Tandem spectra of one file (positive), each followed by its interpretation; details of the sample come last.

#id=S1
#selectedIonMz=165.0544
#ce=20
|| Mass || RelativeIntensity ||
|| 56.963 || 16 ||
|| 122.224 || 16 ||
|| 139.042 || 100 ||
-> The ion is C9H9O3+. A better scan would help confirm this. Much of the strong signal is not assigned to this ion. Elutes at 4.2 min.

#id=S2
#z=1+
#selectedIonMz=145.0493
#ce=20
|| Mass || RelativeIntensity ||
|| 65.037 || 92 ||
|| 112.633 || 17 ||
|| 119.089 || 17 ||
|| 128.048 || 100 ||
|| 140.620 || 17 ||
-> Tentative composition C6H9O4+. A better scan would help confirm this. Elutes at 4.2 min.

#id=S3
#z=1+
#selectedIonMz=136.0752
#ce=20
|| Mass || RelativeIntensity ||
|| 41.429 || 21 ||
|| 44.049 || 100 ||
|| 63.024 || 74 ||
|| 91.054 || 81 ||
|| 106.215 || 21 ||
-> The ion is C8H10NO+. Elutes at 4.1 min.
Peak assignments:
- 44.049 = C2H6N+
- 63.024 = C5H3+
- 91.054 = C7H7+

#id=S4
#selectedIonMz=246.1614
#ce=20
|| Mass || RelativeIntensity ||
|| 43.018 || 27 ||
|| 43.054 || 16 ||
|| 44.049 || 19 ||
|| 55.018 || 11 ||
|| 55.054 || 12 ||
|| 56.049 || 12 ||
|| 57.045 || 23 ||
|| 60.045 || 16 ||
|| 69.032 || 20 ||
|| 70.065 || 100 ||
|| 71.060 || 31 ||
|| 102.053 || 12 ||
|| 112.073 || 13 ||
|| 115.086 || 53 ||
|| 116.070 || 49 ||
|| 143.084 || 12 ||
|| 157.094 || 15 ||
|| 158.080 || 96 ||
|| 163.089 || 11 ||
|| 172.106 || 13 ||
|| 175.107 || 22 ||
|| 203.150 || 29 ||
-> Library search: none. No confident formula. Low-mass fragments fit 115.086 C5H11N2O+, 71.060 C3H7N2+, 70.065 C4H8N+, 57.045 C2H5N2+, 56.049 C3H6N+, 55.054 C4H7+, 55.018 C3H3O+, 44.049 C2H6N+, 43.054 C3H7+, 43.018 C2H3O+. Commonly read as 70.065 (proline immonium), though other structures fit. Elutes at 4.0 min.

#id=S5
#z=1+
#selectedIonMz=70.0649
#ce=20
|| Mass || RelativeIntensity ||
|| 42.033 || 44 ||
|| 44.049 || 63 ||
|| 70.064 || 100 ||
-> Tentative composition C4H8N+. Elutes at 4.1 min.
Peak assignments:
- 42.033 = C2H4N+
- 44.049 = C2H6N+
- 70.064 = precursor

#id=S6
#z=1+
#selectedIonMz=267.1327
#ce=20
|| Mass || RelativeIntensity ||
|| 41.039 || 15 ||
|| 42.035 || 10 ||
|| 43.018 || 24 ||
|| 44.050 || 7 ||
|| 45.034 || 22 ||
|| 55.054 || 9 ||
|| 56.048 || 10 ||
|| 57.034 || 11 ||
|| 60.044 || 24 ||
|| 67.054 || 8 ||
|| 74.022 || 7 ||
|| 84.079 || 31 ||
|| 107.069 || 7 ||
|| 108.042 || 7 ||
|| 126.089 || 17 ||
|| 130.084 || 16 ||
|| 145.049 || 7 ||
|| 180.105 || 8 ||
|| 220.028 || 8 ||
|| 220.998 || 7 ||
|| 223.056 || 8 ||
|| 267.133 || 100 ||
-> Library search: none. No confident formula. Low-mass fragments fit 145.049 C6H9O4+, 67.054 C5H7+, 60.044 C2H6NO+, 57.034 C3H5O+, 55.054 C4H7+, 44.050 C2H6N+, 43.018 C2H3O+, 41.039 C3H5+. Elutes at 4.2 min.

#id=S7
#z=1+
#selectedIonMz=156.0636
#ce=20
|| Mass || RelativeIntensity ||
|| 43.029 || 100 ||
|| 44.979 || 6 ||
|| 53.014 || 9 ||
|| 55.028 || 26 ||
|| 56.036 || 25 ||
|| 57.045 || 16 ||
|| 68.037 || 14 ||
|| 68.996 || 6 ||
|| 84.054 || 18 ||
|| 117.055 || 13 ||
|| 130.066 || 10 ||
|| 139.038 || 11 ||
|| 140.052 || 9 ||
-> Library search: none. No confident formula. Neutral losses: NH3 to 139.038. Low-mass fragments fit 139.038 C7H7O3+, 117.055 C5H9O3+. Elutes at 4.1 min.

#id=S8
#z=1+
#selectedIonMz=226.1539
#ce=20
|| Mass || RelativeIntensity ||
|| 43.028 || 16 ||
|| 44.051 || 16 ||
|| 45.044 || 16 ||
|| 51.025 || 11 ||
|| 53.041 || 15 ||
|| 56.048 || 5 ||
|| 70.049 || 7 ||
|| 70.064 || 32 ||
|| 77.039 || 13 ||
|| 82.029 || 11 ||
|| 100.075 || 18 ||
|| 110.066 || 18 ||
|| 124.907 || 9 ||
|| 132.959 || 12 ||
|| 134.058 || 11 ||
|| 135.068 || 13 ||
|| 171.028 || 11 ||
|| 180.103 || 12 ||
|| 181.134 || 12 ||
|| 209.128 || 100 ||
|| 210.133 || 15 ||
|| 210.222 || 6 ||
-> Tentative composition C11H20N3O2+. Elutes at 4.0 min.
Peak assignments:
- 70.064 = C4H8N+
- 77.039 = C6H5+
- 82.029 = C4H4NO+
- 100.075 = C5H10NO+
- 135.068 = C8H9NO+•
- 209.128 = C11H17N2O2+

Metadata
Source: Homo sapiens
Mass spectrometer: Bruker TIMS tof MS
Extract: FASP residue (concentrate)
Material: urine
Sample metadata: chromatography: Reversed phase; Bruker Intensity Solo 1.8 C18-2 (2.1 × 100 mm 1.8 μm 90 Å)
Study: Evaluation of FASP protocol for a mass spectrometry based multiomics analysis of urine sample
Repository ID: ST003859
